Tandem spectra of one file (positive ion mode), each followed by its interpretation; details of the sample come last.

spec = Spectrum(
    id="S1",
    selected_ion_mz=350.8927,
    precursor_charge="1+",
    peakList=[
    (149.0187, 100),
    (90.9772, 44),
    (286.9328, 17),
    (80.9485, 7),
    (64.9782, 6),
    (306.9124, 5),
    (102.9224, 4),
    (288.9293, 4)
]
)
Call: Likely inorganic or metal-containing ion. Estimated probability 0.80. RT = 13 s

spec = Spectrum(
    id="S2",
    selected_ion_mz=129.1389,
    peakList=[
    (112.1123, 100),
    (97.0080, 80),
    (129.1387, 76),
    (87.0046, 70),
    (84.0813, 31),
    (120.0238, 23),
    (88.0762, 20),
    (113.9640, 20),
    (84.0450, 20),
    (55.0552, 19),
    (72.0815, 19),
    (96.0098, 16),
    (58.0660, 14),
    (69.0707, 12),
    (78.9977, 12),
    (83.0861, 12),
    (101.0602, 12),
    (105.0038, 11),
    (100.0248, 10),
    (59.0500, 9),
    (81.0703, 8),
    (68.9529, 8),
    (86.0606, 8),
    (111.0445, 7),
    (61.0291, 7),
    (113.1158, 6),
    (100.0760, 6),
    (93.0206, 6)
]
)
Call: Ion formula probably C7H17N2+. RT = 12 s

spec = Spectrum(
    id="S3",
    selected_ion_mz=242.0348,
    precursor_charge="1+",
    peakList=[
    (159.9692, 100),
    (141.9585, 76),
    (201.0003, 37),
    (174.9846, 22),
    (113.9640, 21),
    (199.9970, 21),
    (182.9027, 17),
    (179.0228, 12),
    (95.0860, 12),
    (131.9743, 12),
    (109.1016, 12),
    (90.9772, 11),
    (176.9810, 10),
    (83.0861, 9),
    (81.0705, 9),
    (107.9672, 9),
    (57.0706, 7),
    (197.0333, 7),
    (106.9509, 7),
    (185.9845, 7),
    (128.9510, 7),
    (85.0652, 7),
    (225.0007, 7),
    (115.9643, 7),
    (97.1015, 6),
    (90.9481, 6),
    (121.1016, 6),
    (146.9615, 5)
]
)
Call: Likely inorganic or metal-containing ion. Estimated probability 0.80. RT = 9 s

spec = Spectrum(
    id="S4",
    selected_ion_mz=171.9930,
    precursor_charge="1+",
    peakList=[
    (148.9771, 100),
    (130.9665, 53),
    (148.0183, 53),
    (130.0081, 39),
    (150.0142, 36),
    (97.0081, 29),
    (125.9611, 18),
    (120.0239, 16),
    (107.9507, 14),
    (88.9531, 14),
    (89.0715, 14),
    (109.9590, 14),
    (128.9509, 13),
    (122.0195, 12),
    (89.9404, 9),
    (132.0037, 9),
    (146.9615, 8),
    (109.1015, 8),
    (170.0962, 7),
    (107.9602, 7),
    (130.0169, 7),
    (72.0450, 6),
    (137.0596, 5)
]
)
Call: Likely iron adduct ion: FeC4H8N2O2+. Estimated probability 0.96. RT = 16 s

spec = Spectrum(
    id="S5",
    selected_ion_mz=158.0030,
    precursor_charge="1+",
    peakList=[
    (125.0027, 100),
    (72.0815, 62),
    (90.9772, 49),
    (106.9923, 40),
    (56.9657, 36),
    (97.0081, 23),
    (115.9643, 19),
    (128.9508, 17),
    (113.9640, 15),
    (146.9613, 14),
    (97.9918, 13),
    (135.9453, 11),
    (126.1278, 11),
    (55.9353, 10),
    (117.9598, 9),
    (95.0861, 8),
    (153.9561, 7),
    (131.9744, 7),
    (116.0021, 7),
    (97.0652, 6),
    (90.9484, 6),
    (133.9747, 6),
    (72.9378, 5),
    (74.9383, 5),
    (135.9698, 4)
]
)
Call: No annotation. RT = 16 s

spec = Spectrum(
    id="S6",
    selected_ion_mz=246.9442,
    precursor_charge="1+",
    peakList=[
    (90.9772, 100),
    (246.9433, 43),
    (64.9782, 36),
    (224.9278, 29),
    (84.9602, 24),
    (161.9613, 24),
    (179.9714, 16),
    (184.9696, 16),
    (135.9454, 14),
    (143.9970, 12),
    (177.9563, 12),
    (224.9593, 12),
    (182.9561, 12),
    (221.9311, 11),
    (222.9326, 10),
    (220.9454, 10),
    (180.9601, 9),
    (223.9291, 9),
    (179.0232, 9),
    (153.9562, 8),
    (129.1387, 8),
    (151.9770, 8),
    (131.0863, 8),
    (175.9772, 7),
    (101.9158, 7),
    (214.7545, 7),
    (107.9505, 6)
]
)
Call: Likely inorganic or metal-containing ion. Estimated probability 0.80. RT = 9 s

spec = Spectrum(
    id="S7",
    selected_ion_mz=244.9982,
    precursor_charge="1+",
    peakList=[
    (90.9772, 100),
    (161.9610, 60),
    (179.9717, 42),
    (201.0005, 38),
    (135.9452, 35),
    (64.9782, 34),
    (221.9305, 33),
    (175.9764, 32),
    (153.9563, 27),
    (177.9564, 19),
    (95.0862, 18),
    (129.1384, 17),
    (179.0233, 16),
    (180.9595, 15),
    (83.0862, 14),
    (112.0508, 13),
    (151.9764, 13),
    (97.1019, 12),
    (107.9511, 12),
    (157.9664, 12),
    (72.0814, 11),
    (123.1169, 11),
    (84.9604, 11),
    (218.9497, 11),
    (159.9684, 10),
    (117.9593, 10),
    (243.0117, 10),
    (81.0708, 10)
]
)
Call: Likely inorganic or metal-containing ion. Estimated probability 0.80. RT = 10 s

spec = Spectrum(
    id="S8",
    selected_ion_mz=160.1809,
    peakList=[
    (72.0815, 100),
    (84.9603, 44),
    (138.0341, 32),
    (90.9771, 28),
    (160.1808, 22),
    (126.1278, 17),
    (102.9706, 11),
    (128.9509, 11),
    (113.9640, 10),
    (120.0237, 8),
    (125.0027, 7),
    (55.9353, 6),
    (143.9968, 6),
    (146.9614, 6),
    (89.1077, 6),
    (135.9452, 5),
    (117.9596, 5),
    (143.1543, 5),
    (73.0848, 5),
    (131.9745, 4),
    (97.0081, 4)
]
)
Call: Ion formula C8H22N3+; adduct and structure open. Much of the strong signal is not assigned to this ion. RT = 12 s

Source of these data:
Source: Streptomyces nojiriensis
Acquired on: Q Exactive HF
Study design: Test upload of LC-MS data from Streptomyces nojiriensis, strain JCM3382, with three runs that appear to be replicates.
Sample metadata: strain: JCM3382
Project: Test upload 20210730 test Data set
Repository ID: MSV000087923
